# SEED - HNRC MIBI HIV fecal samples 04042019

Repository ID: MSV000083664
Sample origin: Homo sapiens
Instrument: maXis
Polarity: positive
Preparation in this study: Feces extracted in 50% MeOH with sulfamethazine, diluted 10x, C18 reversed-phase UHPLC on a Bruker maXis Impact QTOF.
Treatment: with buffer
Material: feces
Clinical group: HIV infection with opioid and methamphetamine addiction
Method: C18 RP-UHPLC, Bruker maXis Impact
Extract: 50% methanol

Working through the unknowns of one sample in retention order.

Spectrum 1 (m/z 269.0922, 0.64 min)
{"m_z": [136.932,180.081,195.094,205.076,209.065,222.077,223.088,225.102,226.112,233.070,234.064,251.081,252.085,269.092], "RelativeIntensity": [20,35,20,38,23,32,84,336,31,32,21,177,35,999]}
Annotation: C15H13N2O3+; most likely C15H12N2O3 as [M+H]+. No structure assigned.
Fragment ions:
- 269.092 C15H13N2O3+ (precursor)
- 251.081 C15H11N2O2+ (loss of H2O)
- 233.070 C15H9N2O+ (loss of 2 H2O)
- 225.102 C14H13N2O+ (loss of CO2)
- 205.076 C14H9N2+ (loss of CH2O2 + H2O)
- 180.081 C13H10N+ (loss of C2H3NO3)

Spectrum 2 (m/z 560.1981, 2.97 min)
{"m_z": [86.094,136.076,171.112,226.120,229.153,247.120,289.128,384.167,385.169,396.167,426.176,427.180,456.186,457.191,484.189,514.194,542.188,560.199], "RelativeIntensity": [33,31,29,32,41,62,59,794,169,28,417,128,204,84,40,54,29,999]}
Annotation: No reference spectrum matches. No confident formula.

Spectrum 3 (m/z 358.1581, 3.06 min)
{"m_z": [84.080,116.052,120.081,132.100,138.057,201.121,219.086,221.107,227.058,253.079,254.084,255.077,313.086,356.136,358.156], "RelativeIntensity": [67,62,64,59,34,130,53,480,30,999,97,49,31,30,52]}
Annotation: C19H24N3O2S+; most likely C19H23N3O2S as [M+H]+. No structure assigned.
Ranked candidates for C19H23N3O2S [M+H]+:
- OCCN(CCO)CCN=C1Nc2ccccc2Sc2ccccc21 (in silico) (17%)
- OCCOCCNCCN=C1Nc2ccccc2Sc2ccccc21 (in silico) (5%)
- none of these (78%)
Fragment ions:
- 358.156 C19H24N3O2S+ (precursor)
- 253.079 C15H13N2S+
- 221.107 C15H13N2+
- 120.081 C8H10N+
- 116.052 C5H10NS+
- 84.080 C5H10N+

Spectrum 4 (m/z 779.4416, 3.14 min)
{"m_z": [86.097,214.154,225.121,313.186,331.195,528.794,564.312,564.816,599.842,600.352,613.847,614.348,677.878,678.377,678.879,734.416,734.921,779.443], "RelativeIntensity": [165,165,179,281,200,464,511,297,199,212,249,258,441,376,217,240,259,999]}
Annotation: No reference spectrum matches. No confident formula. Precursor loses CH3NO to 734.416.

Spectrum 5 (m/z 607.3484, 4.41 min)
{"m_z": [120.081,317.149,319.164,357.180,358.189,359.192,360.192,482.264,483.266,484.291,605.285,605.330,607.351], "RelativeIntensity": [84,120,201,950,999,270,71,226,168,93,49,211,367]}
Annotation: Best ion formula, uncertain: C34H47N4O6+.
Ranked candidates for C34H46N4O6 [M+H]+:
- CCC1=C(C)C(Cc2[nH]c(C=C3N=C(CC4NC(=O)C(C)C4CC)C(C)=C3CCC(=O)O)c(CCC(=O)OC)c2C)NC1=O (in silico) (14%)
- CCC1=C(C)C(Cc2[nH]c(C=C3N=C(CC4NC(=O)C(C)C4CC)C(C)=C3CCC(=O)OC)c(CCC(=O)O)c2C)NC1=O (in silico) (3%)
- none of these (83%)
Fragment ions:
- 607.351 C34H47N4O6+ (precursor)
- 482.264 C27H36N3O5+
- 358.189 C20H26N2O4+•
- 357.180 C20H25N2O4+
- 319.164 C17H23N2O4+
- 317.149 C17H21N2O4+
- 120.081 C8H10N+

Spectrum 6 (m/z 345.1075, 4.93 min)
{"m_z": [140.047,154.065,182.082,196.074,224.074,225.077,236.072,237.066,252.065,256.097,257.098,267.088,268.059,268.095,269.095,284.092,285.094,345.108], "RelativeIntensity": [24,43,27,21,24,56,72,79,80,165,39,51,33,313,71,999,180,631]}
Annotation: [M+H]+ of C17H16N2O6, probably Dehydronifedipine, COC(=O)c1c(C)nc(C)c(C(=O)OC)c1-c1ccccc1[N+](=O)[O-]. Likely class: Benzene and substituted derivatives.
Ranked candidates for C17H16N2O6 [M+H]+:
- Dehydronifedipine, COC(=O)c1c(C)nc(C)c(C(=O)OC)c1-c1ccccc1[N+](=O)[O-] (73%)
- COC(=O)c1c(C)nc(C)c(C(=O)OC)c1-c1cccc([N+](=O)[O-])c1 (4%)
- none of these (23%)
Fragment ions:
- 345.108 C17H17N2O6+ (precursor)
- 284.092 C16H14NO4+ (loss of CH3NO2)
- 268.095 C16H14NO3+ (loss of CH3NO3)
- 252.065 C15H10NO3+ (loss of C2H7NO3)
- 237.066 C14H9N2O2+
- 154.065 C11H8N+

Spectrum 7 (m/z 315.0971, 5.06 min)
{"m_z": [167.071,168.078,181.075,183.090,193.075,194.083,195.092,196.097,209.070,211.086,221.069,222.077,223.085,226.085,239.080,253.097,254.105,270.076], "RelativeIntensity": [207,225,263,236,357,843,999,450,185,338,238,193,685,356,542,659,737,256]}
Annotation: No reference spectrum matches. Tentative formulas, best first: C16H15N2O5+ (75% of fragment height). Top candidate: [M+H]+ of C16H14N2O5. Assuming C16H15N2O5+: assigned ions: 270.076 C15H12NO4+, 253.097 C15H13N2O2+, 239.080 C14H11N2O2+, 226.085 C14H12NO2+, 223.085 C14H11N2O+, 211.086 C13H11N2O+, 209.070 C13H9N2O+, 195.092 C13H11N2+, 193.075 C13H9N2+, 181.075 C12H9N2+. Precursor loses CH3NO to 270.076.

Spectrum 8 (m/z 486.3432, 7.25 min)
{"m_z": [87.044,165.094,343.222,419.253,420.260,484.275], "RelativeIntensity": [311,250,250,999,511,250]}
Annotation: Best ion formula, uncertain: C26H48NO7+. Another ion of the same compound would help confirm this. Some main peaks are unassigned, so the spectrum may be mixed.

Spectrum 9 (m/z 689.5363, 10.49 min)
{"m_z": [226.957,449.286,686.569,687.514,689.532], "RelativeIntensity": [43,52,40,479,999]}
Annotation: Likely inorganic or metal-containing ion.
